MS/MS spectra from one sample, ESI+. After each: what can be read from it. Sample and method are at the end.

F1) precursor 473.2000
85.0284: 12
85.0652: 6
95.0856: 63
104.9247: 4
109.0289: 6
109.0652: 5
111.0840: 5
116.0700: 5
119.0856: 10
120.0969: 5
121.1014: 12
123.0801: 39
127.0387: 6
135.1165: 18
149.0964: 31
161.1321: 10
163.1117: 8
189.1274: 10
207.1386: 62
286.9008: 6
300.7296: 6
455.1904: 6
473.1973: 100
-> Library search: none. Candidate ion formulas, none certain: C22H33O11+, score 0.51; C20H34NaO11+, score 0.24; C17H33N2O13+, score 0.18. The first would be C22H32O11 as [M+H]+. Under C22H33O11+: main product ions: 455.1904 C22H31O10+, 207.1386 C13H19O2+, 189.1274 C13H17O+, 163.1117 C11H15O+, 161.1321 C12H17+, 149.0964 C10H13O+, 135.1165 C10H15+, 127.0387 C6H7O3+, 123.0801 C8H11O+, 121.1014 C9H13+, 119.0856 C9H11+, 109.0652 C7H9O+, 109.0289 C6H5O2+, 95.0856 C7H11+, 85.0652 C5H9O+, 85.0284 C4H5O2+. Retention 143 s.

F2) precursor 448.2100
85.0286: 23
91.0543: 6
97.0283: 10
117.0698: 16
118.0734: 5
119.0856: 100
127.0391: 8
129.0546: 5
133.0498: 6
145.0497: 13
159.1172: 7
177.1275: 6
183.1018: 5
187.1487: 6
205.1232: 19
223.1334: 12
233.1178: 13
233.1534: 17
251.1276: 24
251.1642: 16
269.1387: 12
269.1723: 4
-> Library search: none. Candidate ion formulas, none certain: C20H35NO8P+, score 0.33. Low-mass fragments fit 159.1172 C12H15+, 127.0391 C6H7O3+, 119.0856 C9H11+, 117.0698 C9H9+, 91.0543 C7H7+, 85.0286 C4H5O2+. Retention 145 s.

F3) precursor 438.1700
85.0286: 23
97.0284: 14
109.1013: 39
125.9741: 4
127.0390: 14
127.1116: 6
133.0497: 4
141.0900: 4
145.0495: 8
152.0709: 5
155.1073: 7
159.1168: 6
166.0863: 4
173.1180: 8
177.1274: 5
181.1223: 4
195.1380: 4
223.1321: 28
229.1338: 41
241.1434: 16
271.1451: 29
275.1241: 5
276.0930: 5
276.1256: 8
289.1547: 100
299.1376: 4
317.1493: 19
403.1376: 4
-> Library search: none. Candidate ion formulas, none certain: C20H28N3O6S+, score 0.46. Low-mass fragments fit 173.1180 C9H17O3+, 159.1168 C12H15+, 155.1073 C9H15O2+, 152.0709 C8H10NO2+, 109.1013 C8H13+, 85.0286 C4H5O2+. Retention 146 s.

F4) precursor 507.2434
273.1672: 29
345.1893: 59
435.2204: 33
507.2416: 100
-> Ion C21H40NaO12+, likely [M+Na]+ of C21H40O12; structure open. Another ion of the same compound would help confirm this. Retention 151 s.
Peak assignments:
507.2416 = precursor
435.2204 = C18H36NaO10+ (loss of C3H4O2)
345.1893 = C15H30NaO7+
273.1672 = C12H26NaO5+

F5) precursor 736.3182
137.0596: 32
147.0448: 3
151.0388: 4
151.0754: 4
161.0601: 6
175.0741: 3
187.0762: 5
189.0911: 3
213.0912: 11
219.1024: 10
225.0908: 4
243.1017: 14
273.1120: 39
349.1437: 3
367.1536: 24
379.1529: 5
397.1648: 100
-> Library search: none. Candidate ion formulas, none certain: C36H50NO15+, score 0.53. The first would be C36H46O15 as [M+NH4]+. Under C36H50NO15+: peaks explained: 397.1648 C23H25O6+, 379.1529 C23H23O5+, 367.1536 C22H23O5+, 273.1120 C16H17O4+, 243.1017 C15H15O3+, 219.1024 C13H15O3+, 213.0912 C14H13O2+, 187.0762 C12H11O2+, 161.0601 C10H9O2+, 151.0388 C8H7O3+, 137.0596 C8H9O2+. Retention 152 s.

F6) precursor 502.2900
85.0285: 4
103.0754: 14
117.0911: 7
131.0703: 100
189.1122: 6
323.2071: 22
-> Ion C21H44NO12+, likely [M+NH4]+ of C21H40O12; structure open. Retention 152 s.
Peak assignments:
323.2071 = C15H31O7+
189.1122 = C9H17O4+
131.0703 = C6H11O3+
117.0911 = C6H13O2+
103.0754 = C5H11O2+

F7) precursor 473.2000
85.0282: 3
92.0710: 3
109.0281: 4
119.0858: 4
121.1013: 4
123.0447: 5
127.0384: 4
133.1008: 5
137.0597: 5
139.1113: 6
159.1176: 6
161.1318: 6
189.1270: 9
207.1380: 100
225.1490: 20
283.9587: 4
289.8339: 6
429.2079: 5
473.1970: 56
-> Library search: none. Candidate ion formulas, none certain: C20H34NaO11+, score 0.50. Low-mass fragments fit 161.1318 C12H17+, 159.1176 C12H15+. Retention 156 s.

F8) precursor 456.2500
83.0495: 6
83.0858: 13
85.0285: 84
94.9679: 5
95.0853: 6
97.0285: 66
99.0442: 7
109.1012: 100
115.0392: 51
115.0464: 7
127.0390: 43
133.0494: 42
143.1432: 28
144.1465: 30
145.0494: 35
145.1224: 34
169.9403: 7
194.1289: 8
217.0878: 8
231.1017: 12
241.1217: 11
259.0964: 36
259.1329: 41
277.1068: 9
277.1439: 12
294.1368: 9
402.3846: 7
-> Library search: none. Candidate ion formulas, none certain: C25H34N3O5+, score 0.48; C23H39NO6P+, score 0.11. Low-mass fragments fit 143.1432 C9H19O+, 115.0392 C5H7O3+, 109.1012 C8H13+, 99.0442 C5H7O2+, 97.0285 C5H5O2+, 95.0853 C7H11+, 85.0285 C4H5O2+, 83.0858 C6H11+, 83.0495 C5H7O+. Retention 156 s.

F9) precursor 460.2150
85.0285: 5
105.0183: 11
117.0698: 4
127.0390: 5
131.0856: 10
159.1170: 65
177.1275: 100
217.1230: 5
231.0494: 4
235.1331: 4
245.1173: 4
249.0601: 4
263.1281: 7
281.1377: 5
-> Ion C19H35NNaO10+, likely [M+Na]+ of C19H35NO10; structure open. This scan alone may not settle the call. Retention 157 s.
Peak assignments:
281.1377 = C13H22NaO5+
249.0601 = C9H13O8+
235.1331 = C14H19O3+
217.1230 = C14H17O2+
177.1275 = C12H17O+
159.1170 = C12H15+
131.0856 = C10H11+
127.0390 = C6H7O3+
117.0698 = C9H9+
105.0183 = C3H5O4+
85.0285 = C4H5O2+

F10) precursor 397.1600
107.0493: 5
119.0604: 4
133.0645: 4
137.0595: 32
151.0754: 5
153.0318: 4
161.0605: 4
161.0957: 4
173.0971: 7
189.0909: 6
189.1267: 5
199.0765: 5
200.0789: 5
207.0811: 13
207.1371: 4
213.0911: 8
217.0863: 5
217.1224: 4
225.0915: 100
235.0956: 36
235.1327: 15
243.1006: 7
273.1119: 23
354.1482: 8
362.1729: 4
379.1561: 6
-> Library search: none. Candidate ion formulas, none certain: C18H25N2O8+, score 0.12. Retention 160 s.

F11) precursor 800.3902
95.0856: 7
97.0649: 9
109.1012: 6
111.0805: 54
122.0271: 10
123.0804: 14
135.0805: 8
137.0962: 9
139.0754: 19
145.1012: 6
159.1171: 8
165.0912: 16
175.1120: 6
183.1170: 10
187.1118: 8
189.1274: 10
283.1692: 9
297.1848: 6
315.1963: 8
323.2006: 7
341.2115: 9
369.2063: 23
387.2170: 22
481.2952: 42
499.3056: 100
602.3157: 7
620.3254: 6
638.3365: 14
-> Ion C39H62NO14S+, likely [M+H]+ of C39H61NO14S; structure open. Class: Steroids and steroid derivatives. Retention 162 s.
Peak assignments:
638.3365 = C33H52NO9S+
620.3254 = C33H50NO8S+
499.3056 = C30H43O6+
481.2952 = C30H41O5+
387.2170 = C23H31O5+
369.2063 = C23H29O4+
341.2115 = C22H29O3+
323.2006 = C22H27O2+
315.1963 = C20H27O3+
297.1848 = C20H25O2+
283.1692 = C19H23O2+
189.1274 = C13H17O+
187.1118 = C13H15O+
183.1170 = C14H15+
175.1120 = C12H15O+
165.0912 = C10H13O2+
159.1171 = C12H15+
145.1012 = C11H13+
139.0754 = C8H11O2+
137.0962 = C9H13O+
135.0805 = C9H11O+
123.0804 = C8H11O+
122.0271 = C3H8NO2S+
111.0805 = C7H11O+
109.1012 = C8H13+
97.0649 = C6H9O+
95.0856 = C7H11+
Ranked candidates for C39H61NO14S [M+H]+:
CC1(C)C(=O)C(OC2OC(CO)C(O)C(O)C2O)CC2C1=CCC1C2(C)C(=O)CC2(C)C(C(C)(O)C(=O)CC(SCC(N)C(=O)O)C(C)(C)O)C(O)CC12C (in silico), p=14%
other, p=86%

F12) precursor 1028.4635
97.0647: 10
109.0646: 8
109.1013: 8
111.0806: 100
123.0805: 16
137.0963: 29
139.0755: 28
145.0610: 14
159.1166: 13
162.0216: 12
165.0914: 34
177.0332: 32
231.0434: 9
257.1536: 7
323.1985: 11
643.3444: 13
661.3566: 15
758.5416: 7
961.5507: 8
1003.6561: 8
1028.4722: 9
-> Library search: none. Formula: undetermined. Low-mass fragments fit 159.1166 C12H15+, 145.0610 C5H9N2O3+, 137.0963 C9H13O+, 123.0805 C8H11O+, 111.0806 C7H11O+, 109.1013 C8H13+. Retention 163 s.

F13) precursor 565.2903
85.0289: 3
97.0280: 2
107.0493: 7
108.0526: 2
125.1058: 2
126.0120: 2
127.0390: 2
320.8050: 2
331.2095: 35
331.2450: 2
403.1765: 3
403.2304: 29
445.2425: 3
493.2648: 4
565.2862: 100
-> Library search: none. Formula: undetermined. Low-mass fragments fit 107.0493 C7H7O+, 85.0289 C4H5O2+. Retention 167 s.

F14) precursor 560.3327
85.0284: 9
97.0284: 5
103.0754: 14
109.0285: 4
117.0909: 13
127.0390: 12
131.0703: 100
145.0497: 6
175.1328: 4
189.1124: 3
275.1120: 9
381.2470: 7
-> Best ion formula, uncertain: C24H50NO13+. Retention 168 s.
Peak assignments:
381.2470 = C18H37O8+
275.1120 = C12H19O7+
175.1328 = C9H19O3+
145.0497 = C6H9O4+
131.0703 = C6H11O3+
127.0390 = C6H7O3+
117.0909 = C6H13O2+
109.0285 = C6H5O2+
103.0754 = C5H11O2+
97.0284 = C5H5O2+
85.0284 = C4H5O2+

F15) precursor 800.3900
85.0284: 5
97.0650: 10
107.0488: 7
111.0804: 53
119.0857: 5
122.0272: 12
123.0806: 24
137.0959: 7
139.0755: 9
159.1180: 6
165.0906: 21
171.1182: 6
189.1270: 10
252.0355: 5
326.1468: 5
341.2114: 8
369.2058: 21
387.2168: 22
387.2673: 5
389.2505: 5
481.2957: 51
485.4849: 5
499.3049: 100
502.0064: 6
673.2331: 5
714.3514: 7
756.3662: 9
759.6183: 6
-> Best ion formula, uncertain: C39H62NO14S+. Retention 171 s.
Peak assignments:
756.3662 = C37H58NO13S+ (loss of C2H4O)
499.3049 = C30H43O6+
481.2957 = C30H41O5+
389.2505 = C24H37O2S+
387.2673 = C28H35O+
387.2168 = C23H31O5+
369.2058 = C23H29O4+
341.2114 = C22H29O3+
252.0355 = C7H10NO9+
189.1270 = C13H17O+
165.0906 = C10H13O2+
159.1180 = C12H15+
139.0755 = C8H11O2+
137.0959 = C9H13O+
123.0806 = C8H11O+
122.0272 = C3H8NO2S+
119.0857 = C9H11+
111.0804 = C7H11O+
107.0488 = C7H7O+
97.0650 = C6H9O+
85.0284 = C4H5O2+

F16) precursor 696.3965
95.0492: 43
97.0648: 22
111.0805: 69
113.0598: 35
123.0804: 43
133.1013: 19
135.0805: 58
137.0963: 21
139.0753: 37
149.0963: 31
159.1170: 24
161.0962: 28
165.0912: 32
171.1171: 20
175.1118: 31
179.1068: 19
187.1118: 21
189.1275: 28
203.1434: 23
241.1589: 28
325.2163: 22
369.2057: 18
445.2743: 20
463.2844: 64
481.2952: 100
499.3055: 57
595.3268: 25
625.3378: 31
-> Ion C36H58NO12+, likely [M+NH4]+ of C36H54O12; structure open. Class: Steroids and steroid derivatives. Retention 173 s.
Peak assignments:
625.3378 = C36H49O9+ (loss of H9NO3)
595.3268 = C35H47O8+
499.3055 = C30H43O6+
369.2057 = C23H29O4+
325.2163 = C22H29O2+
241.1589 = C17H21O+
203.1434 = C14H19O+
189.1275 = C13H17O+
187.1118 = C13H15O+
179.1068 = C11H15O2+
175.1118 = C12H15O+
171.1171 = C13H15+
165.0912 = C10H13O2+
161.0962 = C11H13O+
159.1170 = C12H15+
149.0963 = C10H13O+
139.0753 = C8H11O2+
137.0963 = C9H13O+
135.0805 = C9H11O+
133.1013 = C10H13+
123.0804 = C8H11O+
113.0598 = C6H9O2+
111.0805 = C7H11O+
97.0648 = C6H9O+
95.0492 = C6H7O+
Ranked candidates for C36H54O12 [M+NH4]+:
arvenin III, CC(C)(O)C=CC(=O)C(C)(O)C1C(O)CC2(C)C3CC=C4C(CC(OC5OC(CO)C(O)C(O)C5O)C(=O)C4(C)C)C3(C)C(=O)CC12C, p=12%
other, p=88%

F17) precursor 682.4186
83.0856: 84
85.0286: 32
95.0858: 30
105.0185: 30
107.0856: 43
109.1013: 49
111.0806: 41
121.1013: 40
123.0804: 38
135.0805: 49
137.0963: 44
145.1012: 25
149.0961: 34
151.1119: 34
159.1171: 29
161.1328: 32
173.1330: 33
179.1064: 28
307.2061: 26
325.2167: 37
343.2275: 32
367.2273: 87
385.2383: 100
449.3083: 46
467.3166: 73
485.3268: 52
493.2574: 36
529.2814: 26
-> Ion C36H60NO11+, likely [M+NH4]+ of C36H56O11; structure open. This scan alone may not settle the call. Retention 175 s.
Peak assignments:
485.3268 = C30H45O5+
385.2383 = C24H33O4+
367.2273 = C24H31O3+
343.2275 = C22H31O3+
325.2167 = C22H29O2+
307.2061 = C22H27O+
179.1064 = C11H15O2+
173.1330 = C13H17+
161.1328 = C12H17+
159.1171 = C12H15+
151.1119 = C10H15O+
149.0961 = C10H13O+
145.1012 = C11H13+
137.0963 = C9H13O+
135.0805 = C9H11O+
123.0804 = C8H11O+
121.1013 = C9H13+
111.0806 = C7H11O+
109.1013 = C8H13+
107.0856 = C8H11+
105.0185 = C3H5O4+
95.0858 = C7H11+
85.0286 = C4H5O2+
83.0856 = C6H11+

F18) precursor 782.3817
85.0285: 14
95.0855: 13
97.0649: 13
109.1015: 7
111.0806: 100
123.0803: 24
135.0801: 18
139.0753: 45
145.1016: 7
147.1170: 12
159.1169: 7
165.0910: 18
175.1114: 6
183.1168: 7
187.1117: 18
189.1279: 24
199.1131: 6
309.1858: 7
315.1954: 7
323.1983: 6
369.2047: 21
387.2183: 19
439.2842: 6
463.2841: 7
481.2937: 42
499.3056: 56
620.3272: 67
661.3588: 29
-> Best ion formula, uncertain: C39H60NO13S+. This scan alone may not settle the call. Retention 175 s.
Peak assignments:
661.3588 = C36H53O11+
499.3056 = C30H43O6+
481.2937 = C30H41O5+
463.2841 = C30H39O4+
439.2842 = C28H39O4+
369.2047 = C23H29O4+
315.1954 = C20H27O3+
309.1858 = C21H25O2+
189.1279 = C13H17O+
187.1117 = C13H15O+
183.1168 = C14H15+
175.1114 = C12H15O+
165.0910 = C10H13O2+
159.1169 = C12H15+
147.1170 = C11H15+
145.1016 = C11H13+
139.0753 = C8H11O2+
135.0801 = C9H11O+
123.0803 = C8H11O+
111.0806 = C7H11O+
109.1015 = C8H13+
97.0649 = C6H9O+
95.0855 = C7H11+
85.0285 = C4H5O2+

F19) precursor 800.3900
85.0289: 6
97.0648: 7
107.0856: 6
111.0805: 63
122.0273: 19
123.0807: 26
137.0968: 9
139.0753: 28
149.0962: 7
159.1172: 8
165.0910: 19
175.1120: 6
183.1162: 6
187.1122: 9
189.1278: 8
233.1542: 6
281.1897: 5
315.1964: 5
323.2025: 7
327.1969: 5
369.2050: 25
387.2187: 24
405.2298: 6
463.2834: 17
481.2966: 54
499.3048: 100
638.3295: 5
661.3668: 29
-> Ion C39H62NO14S+, likely [M+H]+ of C39H61NO14S; structure open. Class: Steroids and steroid derivatives. Retention 176 s.
Peak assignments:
499.3048 = C30H43O6+
463.2834 = C30H39O4+
405.2298 = C20H37O6S+
369.2050 = C23H29O4+
327.1969 = C21H27O3+
323.2025 = C22H27O2+
315.1964 = C20H27O3+
281.1897 = C20H25O+
233.1542 = C15H21O2+
189.1278 = C13H17O+
187.1122 = C13H15O+
183.1162 = C14H15+
175.1120 = C12H15O+
165.0910 = C10H13O2+
159.1172 = C12H15+
149.0962 = C10H13O+
139.0753 = C8H11O2+
137.0968 = C9H13O+
123.0807 = C8H11O+
122.0273 = C3H8NO2S+
111.0805 = C7H11O+
107.0856 = C8H11+
97.0648 = C6H9O+
85.0289 = C4H5O2+
Ranked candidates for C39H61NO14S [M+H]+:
CC1(C)C(=O)C(OC2OC(CO)C(O)C(O)C2O)CC2C1=CCC1C2(C)C(=O)CC2(C)C(C(C)(O)C(=O)CC(SCC(N)C(=O)O)C(C)(C)O)C(O)CC12C (in silico), p=14%
other, p=86%

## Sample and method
Organism or sample type: Cucumis melo
Mass spectrometer: Q Exactive
Treatment: Pseudomonas 1606 and 3610 together
Material: root
Data set: bacterized plants
